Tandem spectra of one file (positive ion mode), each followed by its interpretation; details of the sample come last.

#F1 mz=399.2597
229.154 | 999 C11H21N2O3+
86.094 | 483
171.112 | 355 C8H15N2O2+
120.080 | 352 C8H10N+
110.068 | 287
284.142 | 216
294.852 | 180
143.119 | 172
211.147 | 166 C16H19+
397.183 | 139
223.152 | 136 C10H23O5+
145.953 | 128
172.117 | 120
253.156 | 120 C16H19N3+•
Interpretation: Tentative composition C19H35N4O5+. RT 3.0 min.
Chance of each structure for C19H34N4O5 [M+H]+: CCC(C)C(NC(=O)C1CCCN1C(=O)C(NC(=O)C(C)N)C(C)C)C(=O)O: 0.13 | CCC(C)C(NC(=O)CN)C(=O)N1CCCC1C(=O)NC(CC(C)C)C(=O)O (in silico): 0.04 | CCC(C)C(NC(=O)C1CCCN1C(=O)C(NC(=O)CN)C(C)CC)C(=O)O (in silico): 0.03 | none of these: 0.80

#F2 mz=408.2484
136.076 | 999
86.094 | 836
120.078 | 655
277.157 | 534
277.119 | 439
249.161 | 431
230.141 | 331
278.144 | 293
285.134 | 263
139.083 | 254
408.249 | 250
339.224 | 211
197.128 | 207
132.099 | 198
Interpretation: Fragments with one fitting formula: 136.076 C8H10NO+. Possible markers: 136.076 (tyrosine immonium). RT 3.1 min.

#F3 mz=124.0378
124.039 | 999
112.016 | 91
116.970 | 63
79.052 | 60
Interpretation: Reads as inorganic or metal-containing ion. A better scan would help confirm this. RT 3.0 min.

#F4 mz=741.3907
741.387 | 999 C36H53N8O9+ precursor
557.273 | 572
371.172 | 359
256.143 | 242 C15H18N3O+
555.292 | 220
159.092 | 215 C10H11N2+
257.136 | 215 C9H17N6O3+
315.130 | 212
284.144 | 182
738.403 | 174
215.137 | 169
556.298 | 161
343.179 | 147 C23H23N2O+
125.070 | 144 C6H9N2O+
Interpretation: Ion C36H53N8O9+, likely [M+H]+ of C36H52N8O9; structure open. A better scan would help confirm this. RT 3.4 min.

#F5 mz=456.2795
456.280 | 999
229.153 | 884
86.095 | 871
212.104 | 559 C11H16O4+•
120.078 | 471
155.081 | 405 C7H11N2O2+
454.276 | 357
185.092 | 352 C8H13N2O3+
159.115 | 339
235.107 | 326 C12H15N2O3+
254.150 | 308 C12H20N3O3+
143.116 | 295
170.064 | 290
215.120 | 290
Interpretation: Tentative composition C21H38N5O6+. A better scan would help confirm this. RT 2.9 min.

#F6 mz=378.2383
376.224 | 999
120.081 | 520 C8H10N+
378.241 | 445 C20H32N3O4+ precursor
213.162 | 429
245.132 | 356 C19H17+
279.171 | 345 C18H21N3+•
261.160 | 316 C15H21N2O2+
247.144 | 280 C14H19N2O2+
233.164 | 270 C14H21N2O+
229.159 | 265 C16H21O+
219.143 | 198
245.187 | 173 C15H23N3+•
185.162 | 162
86.094 | 158
Interpretation: Ion C20H32N3O4+, likely [M+H]+ of C20H31N3O4; structure open. A better scan would help confirm this. RT 3.2 min.

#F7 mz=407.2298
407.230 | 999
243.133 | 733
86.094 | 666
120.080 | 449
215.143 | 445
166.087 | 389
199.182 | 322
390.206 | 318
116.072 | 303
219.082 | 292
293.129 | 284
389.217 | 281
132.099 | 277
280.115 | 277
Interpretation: Ion C20H31N4O5+, likely [M+H]+ of C20H30N4O5; structure open. RT 3.0 min.

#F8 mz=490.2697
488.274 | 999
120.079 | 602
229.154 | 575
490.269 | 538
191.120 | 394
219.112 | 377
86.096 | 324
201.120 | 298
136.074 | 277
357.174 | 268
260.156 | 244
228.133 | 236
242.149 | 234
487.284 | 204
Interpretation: Fragments with one fitting formula: 86.096 C5H12N+. Possible markers: 86.096 (leucine or isoleucine immonium). RT 2.9 min.

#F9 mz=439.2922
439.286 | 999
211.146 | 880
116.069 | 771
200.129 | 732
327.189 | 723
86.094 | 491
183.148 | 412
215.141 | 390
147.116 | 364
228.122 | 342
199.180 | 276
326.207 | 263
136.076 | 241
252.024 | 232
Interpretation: Fragments with one fitting formula: 147.116 C11H15+. RT 3.4 min.

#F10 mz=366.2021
173.127 | 999 C8H17N2O2+
201.124 | 862 C9H17N2O3+
120.079 | 556
140.070 | 388 C7H10NO2+
225.163 | 380 C17H21+
202.124 | 224
86.096 | 200 C5H12N+
174.130 | 192
235.102 | 185
253.151 | 177
364.183 | 177
366.204 | 155 C18H28N3O5+ precursor
337.208 | 153
347.222 | 148
Interpretation: Ion C18H28N3O5+, likely [M+H]+ of C18H27N3O5; structure open. RT 3.0 min.
Chance of each structure for C18H27N3O5 [M+H]+: Ser-Leu-Phe, CC(C)CC(NC(=O)C(N)CO)C(=O)NC(Cc1ccccc1)C(=O)O: 0.15 | Ser-Ile-Phe, CCC(C)C(NC(=O)C(N)CO)C(=O)NC(Cc1ccccc1)C(=O)O: 0.10 | Leu-Ser-Phe, CC(C)CC(N)C(=O)NC(CO)C(=O)NC(Cc1ccccc1)C(=O)O: 0.07 | CC(C)CC(NC(=O)C(O)CN)C(=O)NC(Cc1ccccc1)C(=O)O: 0.03 | Phe-Ser-Ile, CCC(C)C(NC(=O)C(CO)NC(=O)C(N)Cc1ccccc1)C(=O)O: 0.03 | none of these: 0.62

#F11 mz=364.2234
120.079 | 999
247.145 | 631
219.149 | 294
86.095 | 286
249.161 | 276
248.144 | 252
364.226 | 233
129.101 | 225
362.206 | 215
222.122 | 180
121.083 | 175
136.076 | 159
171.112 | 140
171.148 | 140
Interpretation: The ion is C19H30N3O4+. A better scan would help confirm this. RT 2.9 min.

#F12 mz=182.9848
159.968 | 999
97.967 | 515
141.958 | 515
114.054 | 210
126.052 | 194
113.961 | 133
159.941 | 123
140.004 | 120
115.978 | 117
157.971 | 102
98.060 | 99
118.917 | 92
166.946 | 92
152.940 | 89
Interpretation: Reads as inorganic or metal-containing ion. RT 3.4 min.

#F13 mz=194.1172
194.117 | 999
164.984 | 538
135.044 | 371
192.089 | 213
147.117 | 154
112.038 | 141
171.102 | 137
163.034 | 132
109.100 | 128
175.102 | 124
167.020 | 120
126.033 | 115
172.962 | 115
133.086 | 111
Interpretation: Tentative composition C11H16NO2+. A better scan would help confirm this. RT 3.3 min.

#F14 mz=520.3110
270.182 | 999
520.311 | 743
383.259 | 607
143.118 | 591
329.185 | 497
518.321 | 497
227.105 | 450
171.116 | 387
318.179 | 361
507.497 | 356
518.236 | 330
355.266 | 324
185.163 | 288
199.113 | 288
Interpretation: Fragments with one fitting formula: 171.116 C13H15+. RT 3.4 min.

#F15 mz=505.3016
229.154 | 999 C11H21N2O3+
505.304 | 190 C26H41N4O6+ precursor
230.158 | 120
136.074 | 87
86.095 | 58
249.162 | 48 C19H21+
277.156 | 42
120.081 | 23
392.216 | 23
243.136 | 22
187.106 | 21
502.283 | 21
Interpretation: Tentatively CCC(C)C(NC(=O)C1CCCN1C(=O)C(NC(=O)C(N)Cc1ccc(O)cc1)C(C)CC)C(=O)O or a related isomer (C26H40N4O6, [M+H]+). RT 3.2 min.
Chance of each structure for C26H40N4O6 [M+H]+: CCC(C)C(NC(=O)C1CCCN1C(=O)C(NC(=O)C(N)Cc1ccc(O)cc1)C(C)CC)C(=O)O: 0.38 | CCC(C)C(NC(=O)C1CCCN1C(=O)C(CC(C)C)NC(=O)C(N)Cc1ccc(O)cc1)C(=O)O (in silico): 0.03 | CCC(C)C(NC(=O)C(N)Cc1ccc(O)cc1)C(=O)N1CCCC1C(=O)NC(CC(C)C)C(=O)O (in silico): 0.03 | none of these: 0.56

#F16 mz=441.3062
229.155 | 999 C11H21N2O3+
215.138 | 432 C10H19N2O3+
439.289 | 432
441.312 | 279
326.209 | 247
183.144 | 211
86.093 | 173
326.248 | 136
231.176 | 126
438.828 | 121
230.151 | 119
199.177 | 113
132.092 | 107
227.171 | 107
Interpretation: Ion C22H41N4O5+, likely [M+H]+ of C22H40N4O5; structure open. A better scan would help confirm this. RT 3.1 min.

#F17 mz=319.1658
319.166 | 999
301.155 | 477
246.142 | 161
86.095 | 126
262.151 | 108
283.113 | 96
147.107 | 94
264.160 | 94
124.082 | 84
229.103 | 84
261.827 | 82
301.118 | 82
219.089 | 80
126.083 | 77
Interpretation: Tentative composition C17H23N2O4+. A better scan would help confirm this. RT 3.2 min.

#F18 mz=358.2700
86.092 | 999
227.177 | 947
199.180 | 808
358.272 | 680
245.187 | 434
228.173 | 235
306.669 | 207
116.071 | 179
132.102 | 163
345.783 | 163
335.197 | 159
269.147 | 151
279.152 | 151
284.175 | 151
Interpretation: Fragments with one fitting formula: 132.102 C6H14NO2+, 116.071 C5H10NO2+. RT 3.2 min.

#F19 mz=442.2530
228.122 | 999 C11H18NO4+
327.190 | 840 C16H27N2O5+
215.139 | 602 C10H19N2O3+
200.130 | 389 C13H16N2+•
116.071 | 370 C5H10NO2+
440.301 | 314
440.225 | 198
120.079 | 193 C8H10N+
86.094 | 190
229.155 | 190 C11H21N2O3+
311.134 | 161
212.150 | 148
190.086 | 132 C11H12NO2+
355.704 | 124
Interpretation: Tentative composition C21H36N3O7+. A better scan would help confirm this. RT 3.4 min.

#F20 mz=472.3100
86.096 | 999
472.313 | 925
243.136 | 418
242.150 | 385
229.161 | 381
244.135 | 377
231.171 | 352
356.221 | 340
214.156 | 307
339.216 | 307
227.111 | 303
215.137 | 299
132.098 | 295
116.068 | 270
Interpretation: Fragments with one fitting formula: 86.096 C5H12N+. Possible markers: 86.096 (leucine or isoleucine immonium). RT 3.0 min.

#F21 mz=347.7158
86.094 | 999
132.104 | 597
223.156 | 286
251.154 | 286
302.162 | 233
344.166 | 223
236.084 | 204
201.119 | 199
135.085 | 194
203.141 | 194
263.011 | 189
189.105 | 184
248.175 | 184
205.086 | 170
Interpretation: No confident match or formula. RT 3.3 min.

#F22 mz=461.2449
229.154 | 999 C11H21N2O3+
86.095 | 404
342.199 | 241
461.246 | 241 C20H37N4O6S+ precursor
230.159 | 206
459.269 | 155
129.101 | 152 C6H13N2O+
205.100 | 141
157.096 | 133 C7H13N2O2+
341.221 | 133 C13H33N4O4S+
229.117 | 119 C10H17N2O4+
120.081 | 115 C8H10N+
116.067 | 108
458.226 | 105
Interpretation: Ion C20H37N4O6S+, likely [M+H]+ of C20H36N4O6S; structure open. A better scan would help confirm this. RT 3.1 min.
Chance of each structure for C20H36N4O6S [M+H]+: CCC(C)C(NC(=O)C1CCCN1C(=O)C(CCSC)NC(=O)C(N)C(C)O)C(=O)O (in silico): 0.10 | CSCCC(NC(=O)C(N)C(C)O)C(=O)N1CCCC1C(=O)NC(CC(C)C)C(=O)O (in silico): 0.05 | none of these: 0.85

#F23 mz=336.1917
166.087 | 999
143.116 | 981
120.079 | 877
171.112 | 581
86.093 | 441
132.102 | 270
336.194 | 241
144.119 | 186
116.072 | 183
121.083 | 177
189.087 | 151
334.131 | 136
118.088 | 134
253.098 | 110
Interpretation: Tentative composition C17H26N3O4+. A better scan would help confirm this. RT 3.1 min.

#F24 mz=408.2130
120.079 | 999 C8H10N+
277.120 | 606 C17H15N3O+•
408.211 | 555 C20H30N3O6+ precursor
86.093 | 405
249.122 | 292 C13H17N2O3+
276.131 | 236
136.073 | 229
277.152 | 224
245.187 | 217 C15H23N3+•
197.131 | 181
243.129 | 181
249.166 | 159
406.194 | 147
132.097 | 142
Interpretation: Tentative composition C20H30N3O6+. RT 3.1 min.
Chance of each structure for C20H29N3O6 [M+H]+: Phe-Glu-Ile, CCC(C)C(NC(=O)C(CCC(=O)O)NC(=O)C(N)Cc1ccccc1)C(=O)O: 0.14 | Glu-Phe-Ile, CCC(C)C(NC(=O)C(Cc1ccccc1)NC(=O)C(N)CCC(=O)O)C(=O)O: 0.07 | Glu-Phe-Leu, CC(C)CC(NC(=O)C(Cc1ccccc1)NC(=O)C(N)CCC(=O)O)C(=O)O: 0.05 | none of these: 0.74

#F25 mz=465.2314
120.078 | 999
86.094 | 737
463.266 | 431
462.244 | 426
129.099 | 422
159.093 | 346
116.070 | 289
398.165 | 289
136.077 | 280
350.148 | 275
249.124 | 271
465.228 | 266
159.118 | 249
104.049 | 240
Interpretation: Fragments with one fitting formula: 116.070 C5H10NO2+, 104.049 C7H6N+. RT 3.0 min.

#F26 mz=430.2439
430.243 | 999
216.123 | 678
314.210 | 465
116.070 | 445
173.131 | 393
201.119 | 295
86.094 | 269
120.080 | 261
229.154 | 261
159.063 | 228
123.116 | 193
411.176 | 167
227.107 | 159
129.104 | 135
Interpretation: The ion is C21H36NO8+. A better scan would help confirm this. RT 3.1 min.

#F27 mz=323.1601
182.080 | 999 C9H12NO3+
164.068 | 295
129.105 | 283
143.117 | 265 C7H15N2O+
147.112 | 233 C6H15N2O2+
86.093 | 188
130.084 | 124
277.137 | 117
293.098 | 102
231.016 | 99
249.778 | 99
110.072 | 97
157.127 | 97
171.109 | 97
Interpretation: Tentative composition C16H23N2O5+. A better scan would help confirm this. RT 2.9 min.

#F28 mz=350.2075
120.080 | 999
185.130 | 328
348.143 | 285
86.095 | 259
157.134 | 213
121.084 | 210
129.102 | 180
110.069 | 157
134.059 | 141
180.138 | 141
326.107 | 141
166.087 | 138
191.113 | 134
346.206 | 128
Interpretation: Ion C18H28N3O4+, likely [M+H]+ of C18H27N3O4; structure open. RT 3.1 min.

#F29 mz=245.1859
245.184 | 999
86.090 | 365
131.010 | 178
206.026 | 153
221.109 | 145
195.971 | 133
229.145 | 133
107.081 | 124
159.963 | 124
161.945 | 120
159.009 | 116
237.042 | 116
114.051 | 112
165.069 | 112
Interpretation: The ion is C12H25N2O3+. A better scan would help confirm this. Much of the strong signal is not assigned to this ion. RT 3.2 min.

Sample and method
Organism: Mus musculus
Acquired on: maXis
Sample metadata: antibiotics: none; extract: ethanol-water (9:1); time: 6 months; strain: C57Bl/6; genotype: Iga knockout; method: reverse phase C18, ESI positive, maXis Impact HD; treatment: high-fat diet; health: NASH, obesity, no IgA; material: feces
Project: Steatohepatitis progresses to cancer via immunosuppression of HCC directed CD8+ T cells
